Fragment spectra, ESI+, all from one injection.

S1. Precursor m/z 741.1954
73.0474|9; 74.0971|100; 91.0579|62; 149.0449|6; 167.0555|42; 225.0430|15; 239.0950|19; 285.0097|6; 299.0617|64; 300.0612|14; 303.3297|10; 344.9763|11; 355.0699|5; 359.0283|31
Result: Likely siloxane background ion. (p = 0.95). It comes off at 515 s.

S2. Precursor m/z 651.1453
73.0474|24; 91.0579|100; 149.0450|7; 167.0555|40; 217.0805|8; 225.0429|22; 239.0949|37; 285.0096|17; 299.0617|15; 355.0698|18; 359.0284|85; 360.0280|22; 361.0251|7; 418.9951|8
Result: Likely siloxane background ion. (p = 0.95). It comes off at 511 s.

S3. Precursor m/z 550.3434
80.9484|6; 87.0446|8 [C4H7O2+]; 89.0602|100 [C4H9O2+]; 91.0578|5; 101.0601|9 [C5H9O2+]; 107.0706|5 [C4H11O3+]; 133.0860|66 [C6H13O3+]; 145.0860|10 [C7H13O3+]; 177.1122|17 [C8H17O4+]; 219.0098|16; 219.0113|27; 219.0140|6 [C7H7O8+]; 303.3298|11
Result: [M+NH4]+ of C23H48O13; a weak lead is OCCOCCOCCOCC(COCCOCCO)(COCCOCCO)COCCOCCO or something close to it. (p = 0.51). It comes off at 528 s.

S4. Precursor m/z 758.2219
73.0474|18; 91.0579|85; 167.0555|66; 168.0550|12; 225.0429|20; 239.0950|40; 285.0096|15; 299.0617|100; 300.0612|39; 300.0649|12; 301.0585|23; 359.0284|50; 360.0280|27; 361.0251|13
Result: Likely siloxane background ion. (p = 0.95). It comes off at 530 s.

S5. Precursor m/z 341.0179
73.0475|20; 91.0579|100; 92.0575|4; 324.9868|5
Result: Formula candidates: C14H14ClN2O2S2+ (52% of fragment height). It comes off at 510 s.

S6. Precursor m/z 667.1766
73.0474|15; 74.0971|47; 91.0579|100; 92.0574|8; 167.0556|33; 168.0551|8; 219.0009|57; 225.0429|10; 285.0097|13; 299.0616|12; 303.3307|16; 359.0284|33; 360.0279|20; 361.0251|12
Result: Likely siloxane background ion. A better scan would help confirm this. (p = 0.93). It comes off at 509 s.

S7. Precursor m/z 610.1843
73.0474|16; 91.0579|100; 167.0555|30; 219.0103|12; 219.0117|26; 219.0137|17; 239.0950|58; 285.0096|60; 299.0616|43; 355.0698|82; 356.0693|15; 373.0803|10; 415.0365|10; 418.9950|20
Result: Likely siloxane background ion. (p = 0.95). It comes off at 517 s.

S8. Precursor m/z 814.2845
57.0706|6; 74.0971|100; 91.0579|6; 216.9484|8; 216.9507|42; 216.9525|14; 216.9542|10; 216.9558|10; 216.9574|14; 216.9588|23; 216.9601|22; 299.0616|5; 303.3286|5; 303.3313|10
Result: No confident match or formula. It comes off at 516 s.

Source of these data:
Mass spectrometer: Q Exactive HF
Study design: Top-down proteomics of venoms from twelve Turkish viper species. Each venom was analysed native and after reduction with TCEP to characterise venom proteoforms including disulfide-bonded ones.
Run type: blank
Dataset: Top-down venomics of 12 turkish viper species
Keywords: Venom, Top-down proteomics, Top-down venomics
MassIVE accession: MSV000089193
